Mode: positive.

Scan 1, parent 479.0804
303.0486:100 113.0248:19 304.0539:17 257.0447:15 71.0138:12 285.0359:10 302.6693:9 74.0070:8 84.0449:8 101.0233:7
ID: Likely Quercetin-3-O-glucuronide, O=C(O)C1OC(Oc2c(-c3ccc(O)c(O)c3)oc3cc(O)cc(O)c3c2=O)C(O)C(O)C1O or a close isomer (C21H18O13, [M+H]+). Likely class: Flavonoids. Confidence 0.89. Eluted at 470 s.
Possible structures for C21H18O13 [M+H]+ (probability): Quercetin-3-O-glucuronide, O=C(O)C1OC(Oc2c(-c3ccc(O)c(O)c3)oc3cc(O)cc(O)c3c2=O)C(O)C(O)C1O: 0.10; not listed: 0.90
Annotated peaks: 101.0233 C4H5O3+; 257.0447 C14H9O5+; 303.0486 C15H11O7+

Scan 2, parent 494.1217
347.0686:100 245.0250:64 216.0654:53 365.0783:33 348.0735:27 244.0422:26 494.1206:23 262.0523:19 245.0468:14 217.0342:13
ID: C21H24N3O9S+; most likely C21H23N3O9S as [M+H]+. No structure assigned. Likely class: Carboxylic acids and derivatives. Confidence 0.78. Eluted at 452 s.
Possible structures for C21H23N3O9S [M+H]+ (probability): CC1=C(SCC(NC(=O)CCC(N)C(=O)O)C(=O)NCC(=O)O)C(=O)c2c(O)cccc2C1=O: 0.50; not listed: 0.50
Annotated peaks: 217.0342 C8H9O7+; 244.0422 C13H10NO2S+; 245.0468 C10H13O5S+; 262.0523 C13H12NO3S+; 347.0686 C16H15N2O5S+; 365.0783 C16H17N2O6S+; 494.1206 C21H24N3O9S+ (precursor)

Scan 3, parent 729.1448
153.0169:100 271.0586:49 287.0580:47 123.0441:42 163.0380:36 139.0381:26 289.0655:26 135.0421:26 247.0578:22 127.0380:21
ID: C37H29O16+; most likely C37H28O16 as [M+H]+. No structure assigned. Confidence 0.75. Eluted at 466 s.
Annotated peaks: 123.0441 C7H7O2+; 127.0380 C6H7O3+; 139.0381 C7H7O3+; 153.0169 C7H5O4+; 163.0380 C9H7O3+; 271.0586 C15H11O5+

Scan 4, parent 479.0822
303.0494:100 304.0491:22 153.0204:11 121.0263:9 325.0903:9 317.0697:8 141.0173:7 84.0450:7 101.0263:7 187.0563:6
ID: [M+H]+ of C21H18O13; a weak lead is Quercetin-3-O-glucuronide, O=C(O)C1OC(Oc2c(-c3ccc(O)c(O)c3)oc3cc(O)cc(O)c3c2=O)C(O)C(O)C1O or something close to it. Likely class: Flavonoids. Confidence 0.67. Eluted at 470 s.
Possible structures for C21H18O13 [M+H]+ (probability): Quercetin-3-O-glucuronide, O=C(O)C1OC(Oc2c(-c3ccc(O)c(O)c3)oc3cc(O)cc(O)c3c2=O)C(O)C(O)C1O: 0.26; quercetin-3'-glucuronide, O=C(O)C1OC(Oc2cc(-c3oc4cc(O)cc(O)c4c(=O)c3O)ccc2O)C(O)C(O)C1O: 0.03; not listed: 0.71
Annotated peaks: 141.0173 C6H5O4+; 303.0494 C15H11O7+

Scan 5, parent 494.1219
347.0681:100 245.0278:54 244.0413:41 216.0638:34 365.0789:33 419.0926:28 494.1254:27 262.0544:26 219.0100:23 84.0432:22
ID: C21H24N3O9S+; most likely C21H23N3O9S as [M+H]+. No structure assigned. Likely class: Carboxylic acids and derivatives. Confidence 0.78. Eluted at 466 s.
Possible structures for C21H23N3O9S [M+H]+ (probability): CC1=C(SCC(NC(=O)CCC(N)C(=O)O)C(=O)NCC(=O)O)C(=O)c2c(O)cccc2C1=O: 0.50; not listed: 0.50
Annotated peaks: 216.0638 C4H14N3O5S+; 219.0100 C11H7O3S+; 245.0278 C9H9O8+; 262.0544 C9H12NO8+; 347.0681 C16H15N2O5S+; 365.0789 C16H17N2O6S+; 494.1254 C21H24N3O9S+ (precursor)

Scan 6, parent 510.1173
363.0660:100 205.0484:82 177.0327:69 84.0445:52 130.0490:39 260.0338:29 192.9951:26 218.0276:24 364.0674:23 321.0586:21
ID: Low-mass fragments fit 130.0490 C5H8NO3+, 84.0445 C4H6NO+. Possible markers: 84.0445 (glutamate or glutamine fragment). No formula scored well. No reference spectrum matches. Eluted at 445 s.

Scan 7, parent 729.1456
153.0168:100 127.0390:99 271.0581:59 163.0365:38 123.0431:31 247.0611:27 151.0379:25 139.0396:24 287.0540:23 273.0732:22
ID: Tentative composition C37H29O16+. This scan alone may not settle the call. Eluted at 454 s.

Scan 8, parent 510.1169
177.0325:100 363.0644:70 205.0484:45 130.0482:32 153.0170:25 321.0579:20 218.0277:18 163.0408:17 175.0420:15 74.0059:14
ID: No formula scored well. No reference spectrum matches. Eluted at 448 s.

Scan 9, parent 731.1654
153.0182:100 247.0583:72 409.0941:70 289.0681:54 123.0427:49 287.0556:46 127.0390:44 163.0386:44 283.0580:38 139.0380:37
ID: Tentative composition C30H35O21+. This scan alone may not settle the call. Eluted at 455 s.

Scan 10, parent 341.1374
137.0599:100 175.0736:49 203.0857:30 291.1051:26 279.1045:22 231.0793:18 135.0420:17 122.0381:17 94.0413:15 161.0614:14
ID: Ion formula C20H21O5+; adduct and structure open. Eluted at 457 s.

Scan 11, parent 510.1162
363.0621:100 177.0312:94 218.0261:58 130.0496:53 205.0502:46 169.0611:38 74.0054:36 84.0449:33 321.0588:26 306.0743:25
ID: Low-mass fragments fit 130.0496 C5H8NO3+, 84.0449 C4H6NO+. Possible markers: 84.0449 (glutamate or glutamine fragment). Formula candidates: C21H24N3O10S+, score 0.11. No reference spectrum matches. Eluted at 447 s.

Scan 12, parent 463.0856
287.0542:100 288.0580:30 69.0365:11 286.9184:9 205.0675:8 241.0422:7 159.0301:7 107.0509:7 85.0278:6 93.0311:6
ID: C21H19O12+; most likely C21H18O12 as [M+H]+. No structure assigned. Likely class: Flavonoids. Confidence 0.90. Eluted at 469 s.
Possible structures (probability): Scutellarein-7-glucuronide, O=C(O)C1OC(Oc2cc3oc(-c4ccc(O)cc4)cc(=O)c3c(O)c2O)C(O)C(O)C1O as [M+H]+: 0.26; O=C(O)C1OC(Oc2cc3c(O)cc(O)cc3[o+]c2-c2ccc(O)c(O)c2)C(O)C(O)C1O as [M]+: 0.07; O=C(O)C1OC(Oc2cc(O)c3cc(O)c(-c4ccc(O)c(O)c4)[o+]c3c2)C(O)C(O)C1O as [M]+: 0.05; Luteolin 3'-o-glucuronide, O=C(O)C1OC(Oc2cc(-c3cc(=O)c4c(O)cc(O)cc4o3)ccc2O)C(O)C(O)C1O as [M+H]+: 0.04; not listed: 0.58
Annotated peaks: 85.0278 C4H5O2+; 287.0542 C15H11O6+

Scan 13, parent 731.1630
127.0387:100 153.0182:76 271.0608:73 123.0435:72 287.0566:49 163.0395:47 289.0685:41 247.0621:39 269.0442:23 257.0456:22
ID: Tentative composition C30H35O21+. Confidence 0.80. Eluted at 448 s.
Annotated peaks: 123.0435 C7H7O2+; 127.0387 C6H7O3+; 153.0182 C7H5O4+; 163.0395 C9H7O3+; 269.0442 C15H9O5+; 271.0608 C15H11O5+

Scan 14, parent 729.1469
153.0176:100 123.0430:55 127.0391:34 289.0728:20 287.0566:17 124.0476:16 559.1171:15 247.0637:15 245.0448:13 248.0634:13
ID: C37H29O16+; most likely C37H28O16 as [M+H]+. No structure assigned. This scan alone may not settle the call. Confidence 0.75. Eluted at 467 s.
Annotated peaks: 123.0430 C7H7O2+; 127.0391 C6H7O3+; 153.0176 C7H5O4+; 245.0448 C13H9O5+

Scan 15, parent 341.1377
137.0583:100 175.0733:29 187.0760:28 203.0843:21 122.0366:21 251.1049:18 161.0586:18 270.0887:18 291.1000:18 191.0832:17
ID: Ion formula C20H21O5+; adduct and structure open. Eluted at 458 s.

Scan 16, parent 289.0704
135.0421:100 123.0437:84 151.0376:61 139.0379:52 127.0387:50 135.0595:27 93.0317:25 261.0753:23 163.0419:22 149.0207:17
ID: Ion formula C15H13O6+; adduct and structure open. This scan alone may not settle the call. Eluted at 454 s.

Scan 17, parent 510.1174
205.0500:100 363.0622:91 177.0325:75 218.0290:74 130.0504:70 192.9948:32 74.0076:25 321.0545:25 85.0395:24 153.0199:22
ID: Low-mass fragments fit 85.0395 C3H5N2O+. No formula scored well. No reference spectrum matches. Eluted at 448 s.

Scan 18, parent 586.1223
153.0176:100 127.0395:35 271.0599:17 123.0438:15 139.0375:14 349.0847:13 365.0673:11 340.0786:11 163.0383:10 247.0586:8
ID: Tentative composition C24H28NO14S+. This scan alone may not settle the call. Confidence 0.75. Eluted at 464 s.
Annotated peaks: 123.0438 C7H7O2+; 127.0395 C6H7O3+; 153.0176 C7H5O4+; 163.0383 C9H7O3+; 247.0586 C13H11O5+; 271.0599 C15H11O5+; 340.0786 C22H14NOS+; 365.0673 C17H17O7S+

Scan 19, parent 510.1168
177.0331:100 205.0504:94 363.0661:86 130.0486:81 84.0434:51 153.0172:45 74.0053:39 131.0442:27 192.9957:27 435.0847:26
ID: Neutral losses: C2H5NO2 to 435.0847. No formula scored well. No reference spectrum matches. Eluted at 447 s.

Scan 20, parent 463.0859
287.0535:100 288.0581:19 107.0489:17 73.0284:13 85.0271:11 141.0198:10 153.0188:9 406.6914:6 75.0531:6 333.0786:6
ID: C21H19O12+; most likely C21H18O12 as [M+H]+. No structure assigned. Likely class: Flavonoids. Confidence 0.76. Eluted at 470 s.
Possible structures for C21H18O12 [M+H]+ (probability): Scutellarein-7-glucuronide, O=C(O)C1OC(Oc2cc3oc(-c4ccc(O)cc4)cc(=O)c3c(O)c2O)C(O)C(O)C1O: 0.13; Kaempferol 3-glucuronide, O=C(O)C1OC(Oc2c(-c3ccc(O)cc3)oc3cc(O)cc(O)c3c2=O)C(O)C(O)C1O: 0.05; not listed: 0.82
Annotated peaks: 73.0284 C3H5O2+; 107.0489 C7H7O+; 153.0188 C7H5O4+; 287.0535 C15H11O6+

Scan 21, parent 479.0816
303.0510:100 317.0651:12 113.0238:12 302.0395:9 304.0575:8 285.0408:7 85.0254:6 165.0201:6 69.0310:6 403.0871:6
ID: Ion formula C21H19O13+; adduct and structure open. This scan alone may not settle the call. Eluted at 471 s.

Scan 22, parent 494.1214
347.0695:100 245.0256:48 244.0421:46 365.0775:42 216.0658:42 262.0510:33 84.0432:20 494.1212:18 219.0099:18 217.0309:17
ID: C21H24N3O9S+; most likely C21H23N3O9S as [M+H]+. No structure assigned. Likely class: Carboxylic acids and derivatives. Confidence 0.78. Eluted at 466 s.
Possible structures for C21H23N3O9S [M+H]+ (probability): CC1=C(SCC(NC(=O)CCC(N)C(=O)O)C(=O)NCC(=O)O)C(=O)c2c(O)cccc2C1=O: 0.50; not listed: 0.50
Annotated peaks: 84.0432 C4H6NO+; 216.0658 C12H10NO3+; 217.0309 C12H9O2S+; 219.0099 C11H7O3S+; 244.0421 C13H10NO2S+; 245.0256 C13H9O3S+; 347.0695 C16H15N2O5S+; 365.0775 C19H13N2O6+; 494.1212 C21H24N3O9S+ (precursor)

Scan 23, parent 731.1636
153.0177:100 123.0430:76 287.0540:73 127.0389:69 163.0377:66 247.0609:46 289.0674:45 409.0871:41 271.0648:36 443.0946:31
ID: Tentative composition C30H35O21+. This scan alone may not settle the call. Confidence 0.79. Eluted at 446 s.
Annotated peaks: 123.0430 C7H7O2+; 127.0389 C6H7O3+; 153.0177 C7H5O4+; 163.0377 C9H7O3+; 271.0648 C8H15O10+; 287.0540 C15H11O6+; 443.0946 C22H19O10+

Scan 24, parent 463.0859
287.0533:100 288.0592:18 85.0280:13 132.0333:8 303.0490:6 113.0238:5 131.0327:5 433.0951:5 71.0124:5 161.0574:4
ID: C21H19O12+; most likely C21H18O12 as [M+H]+. No structure assigned. This scan alone may not settle the call. Confidence 0.70. Eluted at 474 s.
Possible structures for C21H18O12 [M+H]+ (probability): Scutellarein-7-glucuronide, O=C(O)C1OC(Oc2cc3oc(-c4ccc(O)cc4)cc(=O)c3c(O)c2O)C(O)C(O)C1O: 0.12; Kaempferol 3-glucuronide, O=C(O)C1OC(Oc2c(-c3ccc(O)cc3)oc3cc(O)cc(O)c3c2=O)C(O)C(O)C1O: 0.04; not listed: 0.84
Annotated peaks: 71.0124 C3H3O2+; 85.0280 C4H5O2+; 113.0238 C5H5O3+; 131.0327 C5H7O4+; 287.0533 C15H11O6+; 303.0490 C15H11O7+

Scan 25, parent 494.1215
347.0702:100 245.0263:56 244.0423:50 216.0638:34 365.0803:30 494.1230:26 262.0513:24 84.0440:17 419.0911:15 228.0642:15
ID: C21H24N3O9S+; most likely C21H23N3O9S as [M+H]+. No structure assigned. Likely class: Carboxylic acids and derivatives. Confidence 0.79. Eluted at 453 s.
Possible structures for C21H23N3O9S [M+H]+ (probability): CC1=C(SCC(NC(=O)CCC(N)C(=O)O)C(=O)NCC(=O)O)C(=O)c2c(O)cccc2C1=O: 0.50; not listed: 0.50
Annotated peaks: 84.0440 C4H6NO+; 216.0638 C4H14N3O5S+; 244.0423 C13H10NO2S+; 245.0263 C13H9O3S+; 347.0702 C16H15N2O5S+; 365.0803 C16H17N2O6S+; 419.0911 C19H19N2O7S+ (loss of C2H5NO2); 494.1230 C21H24N3O9S+ (precursor)

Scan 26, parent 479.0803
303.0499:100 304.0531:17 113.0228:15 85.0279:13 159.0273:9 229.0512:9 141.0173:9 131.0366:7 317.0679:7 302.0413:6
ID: Likely Quercetin-3-O-glucuronide, O=C(O)C1OC(Oc2c(-c3ccc(O)c(O)c3)oc3cc(O)cc(O)c3c2=O)C(O)C(O)C1O or a close isomer (C21H18O13, [M+H]+). Likely class: Flavonoids. Confidence 0.81. Eluted at 457 s.
Possible structures for C21H18O13 [M+H]+ (probability): Quercetin-3-O-glucuronide, O=C(O)C1OC(Oc2c(-c3ccc(O)c(O)c3)oc3cc(O)cc(O)c3c2=O)C(O)C(O)C1O: 0.81; not listed: 0.19
Annotated peaks: 85.0279 C4H5O2+; 113.0228 C5H5O3+; 141.0173 C6H5O4+; 303.0499 C15H11O7+

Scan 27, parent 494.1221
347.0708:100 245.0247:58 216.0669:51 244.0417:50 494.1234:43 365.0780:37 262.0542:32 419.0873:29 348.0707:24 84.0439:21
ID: C21H24N3O9S+; most likely C21H23N3O9S as [M+H]+. No structure assigned. Likely class: Carboxylic acids and derivatives. Confidence 0.79. Eluted at 453 s.
Possible structures for C21H23N3O9S [M+H]+ (probability): CC1=C(SCC(NC(=O)CCC(N)C(=O)O)C(=O)NCC(=O)O)C(=O)c2c(O)cccc2C1=O: 0.50; not listed: 0.50
Annotated peaks: 84.0439 C4H6NO+; 216.0669 C15H8N2+•; 262.0542 C9H12NO8+; 347.0708 C19H13N3O2S+•; 348.0707 C16H14NO8+; 365.0780 C16H17N2O6S+; 494.1234 C21H24N3O9S+ (precursor)

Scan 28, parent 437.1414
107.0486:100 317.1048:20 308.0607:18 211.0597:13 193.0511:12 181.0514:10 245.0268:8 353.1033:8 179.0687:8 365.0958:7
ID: Tentative composition C21H25O10+. Confidence 0.68. Eluted at 452 s.
Possible structures for C21H24O10 [M+H]+ (probability): Phloridzin, O=C(CCc1ccc(O)cc1)c1c(O)cc(O)cc1OC1OC(CO)C(O)C(O)C1O: 0.26; Nothofagin, O=C(CCc1ccc(O)cc1)c1c(O)cc(O)c(C2OC(CO)C(O)C(O)C2O)c1O: 0.06; not listed: 0.68
Annotated peaks: 107.0486 C7H7O+; 211.0597 C10H11O5+

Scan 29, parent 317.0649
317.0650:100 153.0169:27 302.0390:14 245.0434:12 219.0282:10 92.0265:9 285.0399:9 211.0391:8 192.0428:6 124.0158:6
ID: Ion formula C16H13O7+; adduct and structure open. Eluted at 476 s.

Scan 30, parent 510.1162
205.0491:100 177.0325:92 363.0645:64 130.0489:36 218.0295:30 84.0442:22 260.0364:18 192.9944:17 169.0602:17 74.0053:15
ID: Low-mass fragments fit 169.0602 C7H9N2O3+, 130.0489 C5H8NO3+, 84.0442 C4H6NO+. Possible markers: 84.0442 (glutamate or glutamine fragment). Formula candidates: C21H24N3O10S+, score 0.11. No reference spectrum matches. Eluted at 446 s.

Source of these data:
Organism or sample type: Nepenthes x ventrata
MS platform: Bruker Daltonics maXis series
Preparation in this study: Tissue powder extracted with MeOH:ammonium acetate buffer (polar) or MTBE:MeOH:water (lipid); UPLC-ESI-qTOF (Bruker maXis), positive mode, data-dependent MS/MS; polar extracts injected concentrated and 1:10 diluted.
Time: 72 h
Treatment: fed Drosophila melanogaster
Method: concentrated injection, positive mode
Material: pitcher tissue
Extract: polar (methanol buffer)
Project: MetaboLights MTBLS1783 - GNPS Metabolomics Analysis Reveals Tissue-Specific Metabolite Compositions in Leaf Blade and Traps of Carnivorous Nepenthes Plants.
